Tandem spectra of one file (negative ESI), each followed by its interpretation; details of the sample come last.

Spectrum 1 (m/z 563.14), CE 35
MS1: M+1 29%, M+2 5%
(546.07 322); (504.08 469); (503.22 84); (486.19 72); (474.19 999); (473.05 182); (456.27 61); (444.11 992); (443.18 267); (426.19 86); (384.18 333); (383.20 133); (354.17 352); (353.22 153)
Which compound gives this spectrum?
The ion is C26H27O14-. A better scan would help confirm this. Eluted at 19.9 min.

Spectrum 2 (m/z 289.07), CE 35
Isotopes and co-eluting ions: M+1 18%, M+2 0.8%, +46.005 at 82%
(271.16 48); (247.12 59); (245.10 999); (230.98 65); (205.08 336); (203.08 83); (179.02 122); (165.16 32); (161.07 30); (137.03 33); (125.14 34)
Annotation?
Tentative composition C15H13O6-. A better scan would help confirm this. Eluted at 19.1 min.

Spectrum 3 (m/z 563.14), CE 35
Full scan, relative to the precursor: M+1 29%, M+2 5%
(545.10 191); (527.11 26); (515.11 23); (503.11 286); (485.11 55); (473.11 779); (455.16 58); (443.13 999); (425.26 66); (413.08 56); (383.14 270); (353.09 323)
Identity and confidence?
Tentative composition C26H27O14-. Eluted at 19.8 min.

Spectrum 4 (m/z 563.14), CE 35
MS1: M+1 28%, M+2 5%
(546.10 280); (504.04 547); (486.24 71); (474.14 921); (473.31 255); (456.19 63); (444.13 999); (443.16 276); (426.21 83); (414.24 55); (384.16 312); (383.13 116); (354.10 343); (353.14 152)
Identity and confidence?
The ion is C26H27O14-. A better scan would help confirm this. Eluted at 19.9 min.

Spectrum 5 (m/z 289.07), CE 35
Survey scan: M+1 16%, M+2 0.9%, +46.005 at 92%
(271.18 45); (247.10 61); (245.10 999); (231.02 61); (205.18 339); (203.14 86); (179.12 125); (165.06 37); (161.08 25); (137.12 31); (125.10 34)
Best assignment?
Tentative composition C15H13O6-. A better scan would help confirm this. Eluted at 19.0 min.

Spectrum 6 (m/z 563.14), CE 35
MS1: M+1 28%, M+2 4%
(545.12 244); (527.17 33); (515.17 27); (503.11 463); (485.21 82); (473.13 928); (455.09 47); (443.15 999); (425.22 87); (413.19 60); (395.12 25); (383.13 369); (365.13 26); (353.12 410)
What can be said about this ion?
The ion is C26H27O14-. A better scan would help confirm this. Eluted at 20.0 min.

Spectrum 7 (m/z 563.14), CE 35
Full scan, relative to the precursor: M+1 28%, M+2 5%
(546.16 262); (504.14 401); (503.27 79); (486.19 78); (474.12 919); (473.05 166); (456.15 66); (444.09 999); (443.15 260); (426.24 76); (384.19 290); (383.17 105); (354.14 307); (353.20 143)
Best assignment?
The ion is C26H27O14-. A better scan would help confirm this. Eluted at 19.9 min.

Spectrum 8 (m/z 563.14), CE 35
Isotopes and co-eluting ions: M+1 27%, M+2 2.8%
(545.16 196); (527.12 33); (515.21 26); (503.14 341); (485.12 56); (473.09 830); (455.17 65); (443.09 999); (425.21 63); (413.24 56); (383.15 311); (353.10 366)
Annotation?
The ion is C26H27O14-. A better scan would help confirm this. Confidence 0.94. Eluted at 19.8 min.

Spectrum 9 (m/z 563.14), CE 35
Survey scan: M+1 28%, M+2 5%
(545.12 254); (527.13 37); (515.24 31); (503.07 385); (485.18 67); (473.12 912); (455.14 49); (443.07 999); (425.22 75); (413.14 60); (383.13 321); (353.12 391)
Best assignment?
The ion is C26H27O14-. A better scan would help confirm this. Confidence 0.94. Eluted at 19.9 min.

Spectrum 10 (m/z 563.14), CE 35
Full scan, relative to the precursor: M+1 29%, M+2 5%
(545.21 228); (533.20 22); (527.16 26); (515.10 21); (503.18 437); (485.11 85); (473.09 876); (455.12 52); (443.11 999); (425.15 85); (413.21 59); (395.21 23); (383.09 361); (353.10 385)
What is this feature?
The ion is C26H27O14-. A better scan would help confirm this. Eluted at 19.9 min.

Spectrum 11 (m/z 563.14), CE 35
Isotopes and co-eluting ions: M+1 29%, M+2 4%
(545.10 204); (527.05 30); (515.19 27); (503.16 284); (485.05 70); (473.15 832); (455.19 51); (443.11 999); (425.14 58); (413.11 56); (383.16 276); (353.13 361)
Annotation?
The ion is C26H27O14-. A better scan would help confirm this. Eluted at 19.8 min.

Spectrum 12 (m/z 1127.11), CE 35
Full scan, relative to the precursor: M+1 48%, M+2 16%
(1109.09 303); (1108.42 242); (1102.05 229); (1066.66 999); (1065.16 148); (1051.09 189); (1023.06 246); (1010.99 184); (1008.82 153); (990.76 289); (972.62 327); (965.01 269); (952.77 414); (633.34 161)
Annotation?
Tentative composition C74H144NO5-. Eluted at 19.7 min.

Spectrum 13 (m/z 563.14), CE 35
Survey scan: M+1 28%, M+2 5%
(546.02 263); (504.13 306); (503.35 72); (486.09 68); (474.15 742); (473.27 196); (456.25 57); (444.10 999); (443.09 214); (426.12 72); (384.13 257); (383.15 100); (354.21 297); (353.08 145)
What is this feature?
The ion is C26H27O14-. A better scan would help confirm this. Eluted at 19.9 min.

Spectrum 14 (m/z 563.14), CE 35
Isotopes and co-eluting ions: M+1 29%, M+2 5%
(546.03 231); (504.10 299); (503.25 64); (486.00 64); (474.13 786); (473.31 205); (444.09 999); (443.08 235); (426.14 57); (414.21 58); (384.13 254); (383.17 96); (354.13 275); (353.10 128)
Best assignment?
The ion is C26H27O14-. A better scan would help confirm this. Eluted at 19.8 min.

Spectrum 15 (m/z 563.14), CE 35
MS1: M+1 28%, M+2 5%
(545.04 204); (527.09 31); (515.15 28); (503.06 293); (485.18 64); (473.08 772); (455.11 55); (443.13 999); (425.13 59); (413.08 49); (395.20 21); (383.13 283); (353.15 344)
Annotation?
The ion is C26H27O14-. A better scan would help confirm this. Eluted at 19.9 min.

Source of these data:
Listed for the study as a whole: Jatropha curcas, blank sample
Instrument: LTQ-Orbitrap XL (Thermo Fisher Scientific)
Sample metadata: organism: Jatropha curcas; tissue: fruit; dev stage: stage 1 (female flower-buds)
Project: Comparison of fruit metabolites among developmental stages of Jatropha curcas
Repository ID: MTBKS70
